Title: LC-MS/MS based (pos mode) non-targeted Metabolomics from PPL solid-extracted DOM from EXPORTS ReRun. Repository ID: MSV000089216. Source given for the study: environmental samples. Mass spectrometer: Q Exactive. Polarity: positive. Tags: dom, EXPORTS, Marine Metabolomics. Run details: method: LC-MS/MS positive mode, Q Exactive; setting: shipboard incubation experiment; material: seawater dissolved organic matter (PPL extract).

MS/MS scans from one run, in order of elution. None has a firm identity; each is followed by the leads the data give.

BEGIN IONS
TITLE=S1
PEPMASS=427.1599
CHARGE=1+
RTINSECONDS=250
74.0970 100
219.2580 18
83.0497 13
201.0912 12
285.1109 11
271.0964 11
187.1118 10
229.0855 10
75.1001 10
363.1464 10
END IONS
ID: Tentative composition C20H27O10+. Another ion of the same compound would help confirm this. Some main peaks are unassigned, so the spectrum may be mixed.

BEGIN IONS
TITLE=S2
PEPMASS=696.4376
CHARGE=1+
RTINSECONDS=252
89.0602 100 C4H9O2+
133.0860 41 C6H13O3+
87.0446 14 C4H7O2+
177.1124 8 C8H17O4+
131.0702 4
73.0652 3
107.0707 2
74.0969 2
73.0290 1
130.0868 1
END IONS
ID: [M+NH4]+ of C30H62O16, probably HO-PEG15-OH, OCCOCCOCCOCCOCCOCCOCCOCCOCCOCCOCCOCCOCCOCCOCCO. Likely class: Organooxygen compounds. Confidence 0.89.
Possible structures for C30H62O16 [M+NH4]+ (probability): 89% HO-PEG15-OH, OCCOCCOCCOCCOCCOCCOCCOCCOCCOCCOCCOCCOCCOCCOCCO; 11% something else

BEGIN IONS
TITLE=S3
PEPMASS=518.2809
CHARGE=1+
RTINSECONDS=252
74.0970 100
117.0548 66 C5H9O3+
103.0394 40 C4H7O3+
59.0499 27 C3H7O+
87.0445 24 C4H7O2+
89.0600 18 C4H9O2+
303.3233 8
161.0804 6 C7H13O4+
133.0858 6 C6H13O3+
57.0707 5 C4H9+
END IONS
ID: Tentative composition C21H44NO13+. The call may need more than this one scan. Confidence 0.71.

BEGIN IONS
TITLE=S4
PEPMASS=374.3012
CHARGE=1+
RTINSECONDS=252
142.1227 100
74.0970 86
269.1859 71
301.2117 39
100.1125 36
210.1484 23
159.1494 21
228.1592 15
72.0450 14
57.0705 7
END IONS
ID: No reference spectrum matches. Formula: undetermined. Low-mass fragments fit 159.1494 C8H19N2O+, 142.1227 C8H16NO+, 100.1125 C6H14N+, 74.0970 C4H12N+.

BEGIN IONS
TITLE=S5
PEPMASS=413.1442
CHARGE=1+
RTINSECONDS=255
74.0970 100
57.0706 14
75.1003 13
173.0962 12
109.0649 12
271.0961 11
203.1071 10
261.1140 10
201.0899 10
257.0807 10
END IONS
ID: Tentative composition C19H25O10+. Some main peaks are unassigned, so the spectrum may be mixed.

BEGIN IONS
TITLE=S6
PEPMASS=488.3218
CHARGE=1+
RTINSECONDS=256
174.1125 100 C8H16NO3+
74.0970 40 C4H12N+
88.0762 35 C4H10NO+
98.0969 17 C6H12N+
132.1021 15 C6H14NO2+
116.0708 15 C5H10NO2+
156.1019 14 C8H14NO2+
87.0447 8 C4H7O2+
488.3228 8 C25H46NO8+ (precursor)
114.0916 8 C6H12NO+
END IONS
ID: Tentative composition C25H46NO8+. Confidence 0.78.

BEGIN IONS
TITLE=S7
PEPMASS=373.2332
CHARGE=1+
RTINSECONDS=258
114.0916 100 C6H12NO+
100.0761 64 C5H10NO+
89.0602 41 C4H9O2+
192.1020 26 C11H14NO2+
115.0756 19 C6H11O2+
242.1389 19 C12H20NO4+
133.0861 13 C6H13O3+
210.1123 12 C11H16NO3+
196.1335 11 C11H18NO2+
74.0971 11 C4H12N+
END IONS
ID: [M+H]+ of C18H32N2O6; a weak lead is O=C(O)CCCCCNC(=O)CCCCC(=O)NCCCCCC(=O)O or something close to it. Confidence 0.52.
Possible structures for C18H32N2O6 [M+H]+ (probability): 37% O=C(O)CCCCCNC(=O)CCCCC(=O)NCCCCCC(=O)O; 63% something else

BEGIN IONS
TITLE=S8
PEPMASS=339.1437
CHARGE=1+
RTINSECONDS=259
74.0971 100
59.0498 78 C3H7O+
89.0603 51 C4H9O2+
187.1122 41 C13H15O+
215.1066 40 C14H15O2+
275.1284 38 C16H19O4+
173.0962 32 C12H13O+
233.1170 30 C14H17O3+
159.0808 29 C11H11O+
229.1219 29 C15H17O2+
END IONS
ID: Ion C17H23O7+, likely [M+H]+ of C17H22O7; structure open. Confidence 0.95.

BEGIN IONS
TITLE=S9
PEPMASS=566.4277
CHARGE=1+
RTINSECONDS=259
566.4276 100 C30H56N5O5+ (precursor)
114.0916 97 C6H12NO+
209.1649 68 C12H21N2O+
548.4173 66 C30H54N5O4+
322.2487 39 C18H32N3O2+
435.3329 30 C24H43N4O3+
228.1595 29 C12H22NO3+
96.0812 26 C6H10N+
226.1913 22 C12H24N3O+
113.1076 14 C6H13N2+
END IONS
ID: Tentatively O=C1CCCCCNC(=O)CCCCCNC(=O)CCCCCNC(=O)CCCCCNC(=O)CCCCCN1 (C30H55N5O5, [M+H]+). Confidence 0.58.
Possible structures for C30H55N5O5 [M+H]+ (probability): 58% O=C1CCCCCNC(=O)CCCCCNC(=O)CCCCCNC(=O)CCCCCNC(=O)CCCCCN1; 42% something else

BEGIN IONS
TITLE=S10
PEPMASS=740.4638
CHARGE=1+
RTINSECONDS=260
89.0602 100 C4H9O2+
133.0860 45 C6H13O3+
87.0446 17 C4H7O2+
217.1746 17
177.1121 9 C8H17O4+
73.0653 4
131.0702 4
107.0704 3
303.3413 2
142.9415 2
END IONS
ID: [M+NH4]+ of C32H66O17, probably HO-PEG16-OH, OCCOCCOCCOCCOCCOCCOCCOCCOCCOCCOCCOCCOCCOCCOCCOCCO. Likely class: Organooxygen compounds. Confidence 0.83.
Possible structures for C32H66O17 [M+NH4]+ (probability): 83% HO-PEG16-OH, OCCOCCOCCOCCOCCOCCOCCOCCOCCOCCOCCOCCOCCOCCOCCOCCO; 17% something else

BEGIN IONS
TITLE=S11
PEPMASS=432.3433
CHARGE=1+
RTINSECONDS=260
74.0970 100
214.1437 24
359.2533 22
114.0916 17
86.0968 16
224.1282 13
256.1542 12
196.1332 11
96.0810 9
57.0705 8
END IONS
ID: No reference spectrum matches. Tentative formulas, best first: C22H46N3O5+, score 0.47. Low-mass fragments fit 114.0916 C6H12NO+, 96.0810 C6H10N+, 86.0968 C5H12N+, 74.0970 C4H12N+.

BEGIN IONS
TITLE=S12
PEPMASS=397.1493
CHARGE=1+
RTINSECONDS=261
74.0970 100
273.1118 26 C16H17O4+
218.2495 22
397.1488 21 C19H25O9+ (precursor)
259.0963 21 C15H15O4+
245.1170 20 C15H17O3+
173.0959 20 C12H13O+
333.1312 20
231.1009 19
227.1052 18
END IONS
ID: Ion C19H25O9+, likely [M+H]+ of C19H24O9; structure open. Confidence 0.90.

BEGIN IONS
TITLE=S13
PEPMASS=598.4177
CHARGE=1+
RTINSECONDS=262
210.1489 100 C12H20NO2+
182.1539 29 C11H20NO+
100.1125 26 C6H14N+
337.2122 21 C18H29N2O4+
209.1647 19 C12H21N2O+
228.1593 17 C12H22NO3+
74.0970 14 C4H12N+
128.0708 14 C6H10NO2+
227.1753 11 C12H23N2O2+
336.2279 11 C18H30N3O3+
END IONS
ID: Ion C30H56N5O7+, likely [M+H]+ of C30H55N5O7; structure open. Confidence 0.89.

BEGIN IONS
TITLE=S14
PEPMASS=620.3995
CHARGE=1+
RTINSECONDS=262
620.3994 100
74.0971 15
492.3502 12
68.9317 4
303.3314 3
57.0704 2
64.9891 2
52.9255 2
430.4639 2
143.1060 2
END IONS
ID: Tentative composition C30H55N5NaO7+. Another ion of the same compound would help confirm this.

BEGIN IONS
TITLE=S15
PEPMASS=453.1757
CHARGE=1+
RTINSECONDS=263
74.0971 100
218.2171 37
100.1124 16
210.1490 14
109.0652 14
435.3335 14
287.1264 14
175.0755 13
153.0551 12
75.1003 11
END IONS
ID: Tentative composition C22H29O10+. A better scan would help confirm this. Some main peaks are unassigned, so the spectrum may be mixed.

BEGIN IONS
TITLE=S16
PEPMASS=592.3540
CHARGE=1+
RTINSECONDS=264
117.0549 100 C5H9O3+
89.0602 51 C4H9O2+
59.0498 39 C3H7O+
133.0857 20 C6H13O3+
74.0971 17
161.0805 8 C7H13O4+
87.0443 6 C4H7O2+
177.1120 3
107.1414 2
299.8427 2
END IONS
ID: Tentatively COC(=O)COCCOCCOCCOCCOCCOCCOCCOCCOCCOCCOCCO (C25H50O14, [M+NH4]+). Likely class: Carboxylic acids and derivatives. Confidence 0.65.
Possible structures for C25H50O14 [M+NH4]+ (probability): 65% COC(=O)COCCOCCOCCOCCOCCOCCOCCOCCOCCOCCOCCO; 6% O=C(O)CCOCCOCCOCCOCCOCCOCCOCCOCCOCCOCCOCCO; 29% something else

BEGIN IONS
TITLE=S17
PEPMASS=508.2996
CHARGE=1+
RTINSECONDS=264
508.2995 100 C24H43N3NaO7+ (precursor)
74.0970 16 C4H12N+
380.2522 15 C18H35N3NaO4+
218.7511 3
377.2044 2 C18H30N2NaO5+
57.0706 1 C4H9+
303.3305 1
490.2858 1
267.1678 1 C12H24N2NaO3+
127.0688 1
END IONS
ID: Ion C24H43N3NaO7+, likely [M+Na]+ of C24H43N3O7; structure open. Likely class: Carboxylic acids and derivatives. Another ion of the same compound would help confirm this. Confidence 0.83.

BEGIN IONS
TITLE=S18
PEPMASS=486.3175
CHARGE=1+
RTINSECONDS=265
114.0916 100 C6H12NO+
210.1489 80 C12H20NO2+
74.0971 55 C4H12N+
182.1541 25 C11H20NO+
100.1125 19 C6H14N+
337.2122 17 C18H29N2O4+
228.1596 17 C12H22NO3+
128.0708 10 C6H10NO2+
355.2232 10 C18H31N2O5+
209.1641 9
END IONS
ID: [M+H]+ of C24H43N3O7; a weak lead is O=C(O)CCCCCNC(=O)CCCCCNC(=O)CCCCCNC(=O)CCCCC(=O)O or something close to it. Likely class: Carboxylic acids and derivatives. Confidence 0.51.
Possible structures for C24H43N3O7 [M+H]+ (probability): 18% O=C(O)CCCCCNC(=O)CCCCCNC(=O)CCCCCNC(=O)CCCCC(=O)O; 82% something else

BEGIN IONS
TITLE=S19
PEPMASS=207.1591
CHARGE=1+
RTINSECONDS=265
89.0602 100 C4H9O2+
57.0706 39 C4H9+
85.0289 38 C4H5O2+
101.0966 16 C6H13O+
55.0549 16 C4H7+
161.0960 11
123.1168 10 C9H15+
147.0803 8
119.0858 8 C9H11+
133.0857 7 C6H13O3+
END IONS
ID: Likely Triethylene glycol monobutyl ether, CCCCOCCOCCOCCO or a close isomer (C10H22O4, [M+H]+). Confidence 0.74.
Possible structures for C10H22O4 [M+H]+ (probability): 49% Triethylene glycol monobutyl ether, CCCCOCCOCCOCCO; 51% something else

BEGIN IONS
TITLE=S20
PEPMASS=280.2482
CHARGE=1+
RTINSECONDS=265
74.0970 100 C4H12N+
234.1133 11
57.0706 10 C4H9+
262.1089 4
190.1221 3
230.0948 3
189.1135 3
220.0973 3
206.1176 3
111.0444 2
END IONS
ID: Tentative composition C14H34NO4+. Another ion of the same compound would help confirm this. Confidence 0.63.

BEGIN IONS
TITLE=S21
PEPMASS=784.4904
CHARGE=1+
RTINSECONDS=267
89.0602 100 C4H9O2+
133.0860 38 C6H13O3+
87.0446 15 C4H7O2+
177.1121 9 C8H17O4+
131.0707 3
73.0652 3
303.3280 3
107.0704 3
117.0906 2
90.9953 2
END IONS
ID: [M+NH4]+ of C34H70O18, probably HO-PEG17-OH, OCCOCCOCCOCCOCCOCCOCCOCCOCCOCCOCCOCCOCCOCCOCCOCCOCCO. Likely class: Organooxygen compounds. Confidence 0.87.
Possible structures for C34H70O18 [M+NH4]+ (probability): 87% HO-PEG17-OH, OCCOCCOCCOCCOCCOCCOCCOCCOCCOCCOCCOCCOCCOCCOCCOCCOCCO; 13% something else

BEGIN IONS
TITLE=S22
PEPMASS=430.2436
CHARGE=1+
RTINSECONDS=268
74.0971 100 C4H12N+
180.1385 31 C11H18NO+
110.0603 20 C6H8NO+
307.2017 16
339.2279 16
57.0708 10 C4H9+
218.0733 8
256.1542 7 C13H22NO4+
197.1649 6
114.0917 5 C6H12NO+
END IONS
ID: Tentative composition C21H36NO8+. The call may need more than this one scan. Confidence 0.57.
Possible structures for C21H35NO8 [M+H]+ (probability): 17% COC(=O)CCC(=O)OCCN1C(C)(C)CC(OC(=O)CCC(=O)OC)CC1(C)C; 5% CC1(C)CC(OC(=O)CCCC(=O)O)CC(C)(C)N1CCOC(=O)CCCC(=O)O (in silico); 78% something else

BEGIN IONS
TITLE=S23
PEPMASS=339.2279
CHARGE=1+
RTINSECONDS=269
180.1384 100 C11H18NO+
110.0604 98 C6H8NO+
307.2012 23
197.1651 22 C11H21N2O+
187.1117 12
215.1064 12
82.0657 11 C5H8N+
111.0444 11 C6H7O2+
98.0969 11 C6H12N+
275.1271 10
END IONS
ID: Ion C18H31N2O4+, likely [M+H]+ of C18H30N2O4; structure open. Confidence 0.83.

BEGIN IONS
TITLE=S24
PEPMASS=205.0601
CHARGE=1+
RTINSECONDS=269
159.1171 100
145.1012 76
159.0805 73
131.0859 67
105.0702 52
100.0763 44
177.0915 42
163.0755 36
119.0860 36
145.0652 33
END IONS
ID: Tentative composition C6H15NaO4P+. Another ion of the same compound would help confirm this. Some main peaks are unassigned, so the spectrum may be mixed.

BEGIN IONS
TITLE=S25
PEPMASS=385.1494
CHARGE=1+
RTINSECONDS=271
74.0971 100
201.0906 23 C13H13O2+
135.0803 21 C9H11O+
173.0962 20 C12H13O+
159.0804 17 C11H11O+
215.1071 16 C14H15O2+
83.0496 16 C5H7O+
213.0913 16
185.0960 15 C13H13O+
175.0755 15 C11H11O2+
END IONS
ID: Tentative composition C18H25O9+. Confidence 0.54.

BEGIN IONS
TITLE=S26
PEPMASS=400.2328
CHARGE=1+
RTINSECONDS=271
74.0970 100
59.0497 10 C3H7O+
57.0706 9 C4H9+
89.0599 5 C4H9O2+
133.0860 4
337.1263 4
319.1530 3
301.1418 3
231.1004 3
319.1160 3
END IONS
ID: Tentative composition C20H34NO7+. A better scan would help confirm this. Confidence 0.78.

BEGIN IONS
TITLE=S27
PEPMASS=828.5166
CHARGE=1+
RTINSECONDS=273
89.0602 100 C4H9O2+
133.0860 38 C6H13O3+
87.0445 18 C4H7O2+
218.2460 6
177.1119 6 C8H17O4+
218.2736 4
73.0653 3
131.0699 3
107.0704 3
73.0289 2
END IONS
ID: Tentatively OCCOCCOCCOCCOCCOCCOCCOCCOCCOCCOCCOCCOCCOCCOCCOCCOCCOCCO (C36H74O19, [M+NH4]+). Likely class: Organooxygen compounds. Confidence 0.70.
Possible structures for C36H74O19 [M+NH4]+ (probability): 70% OCCOCCOCCOCCOCCOCCOCCOCCOCCOCCOCCOCCOCCOCCOCCOCCOCCOCCO; 30% something else

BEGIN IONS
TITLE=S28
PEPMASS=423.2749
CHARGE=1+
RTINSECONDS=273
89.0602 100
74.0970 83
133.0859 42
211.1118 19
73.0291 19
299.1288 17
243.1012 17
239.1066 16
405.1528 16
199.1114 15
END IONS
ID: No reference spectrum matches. Formula: undetermined. Low-mass fragments fit 133.0859 C6H13O3+, 89.0602 C4H9O2+, 74.0970 C4H12N+.

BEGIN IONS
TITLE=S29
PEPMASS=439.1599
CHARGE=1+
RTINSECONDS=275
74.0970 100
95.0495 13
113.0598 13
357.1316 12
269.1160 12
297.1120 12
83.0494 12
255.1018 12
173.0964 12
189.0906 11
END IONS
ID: Tentative composition C21H27O10+.

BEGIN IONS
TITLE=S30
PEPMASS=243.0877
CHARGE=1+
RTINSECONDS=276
243.0873 100 C12H11N4O2+ (precursor)
172.0869 26 C10H10N3+
216.0767 23 C11H10N3O2+
200.0818 6 C11H10N3O+
198.0663 4 C11H8N3O+
197.1329 2
169.1011 2
215.1066 2
197.0969 1
183.1170 1
END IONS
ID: Tentatively lumichrome, Cc1cc2nc3[nH]c(=O)[nH]c(=O)c3nc2cc1C (C12H10N4O2, [M+H]+). Likely class: Pteridines and derivatives. Confidence 0.67.
Possible structures for C12H10N4O2 [M+H]+ (probability): 67% lumichrome, Cc1cc2nc3[nH]c(=O)[nH]c(=O)c3nc2cc1C; 7% 8,9-dimethyl-1H-pyrimido[5,4-c]cinnoline-2,4-dione, Cc1cc2nnc3c(=O)[nH]c(=O)[nH]c3c2cc1C; 26% something else

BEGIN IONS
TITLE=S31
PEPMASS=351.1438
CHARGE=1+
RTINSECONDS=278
351.1450 100 C18H23O7+ (precursor)
287.1281 91 C17H19O4+
259.1326 84 C16H19O3+
245.1174 82 C15H17O3+
241.1233 75 C16H17O2+
157.1008 72 C12H13+
199.1122 72 C14H15O+
185.0965 69 C13H13O+
333.1319 65
203.1061 62 C13H15O2+
END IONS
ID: Ion C18H23O7+, likely [M+H]+ of C18H22O7; structure open. Confidence 0.85.

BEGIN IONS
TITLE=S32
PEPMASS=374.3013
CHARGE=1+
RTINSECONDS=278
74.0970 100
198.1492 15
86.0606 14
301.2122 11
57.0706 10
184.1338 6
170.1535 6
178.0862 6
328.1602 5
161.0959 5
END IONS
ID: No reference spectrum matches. Tentative formulas, best first: C19H40N3O4+, score 0.18. Low-mass fragments fit 86.0606 C4H8NO+, 74.0970 C4H12N+.

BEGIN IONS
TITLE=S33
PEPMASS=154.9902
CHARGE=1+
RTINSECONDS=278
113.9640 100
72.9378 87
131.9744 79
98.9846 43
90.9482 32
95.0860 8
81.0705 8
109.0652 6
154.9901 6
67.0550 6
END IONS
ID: Reads as inorganic or metal-containing ion. Confidence 0.80.

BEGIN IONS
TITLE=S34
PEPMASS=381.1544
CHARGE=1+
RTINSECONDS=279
74.0970 100
317.1378 44
381.1596 38 C19H25O8+ (precursor)
215.1059 37
229.1225 36 C15H17O2+
257.1167 36
271.1321 34
173.0956 31 C12H13O+
187.1121 31 C13H15O+
363.1431 30
END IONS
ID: Ion C19H25O8+, likely [M+H]+ of C19H24O8; structure open. Confidence 0.97.
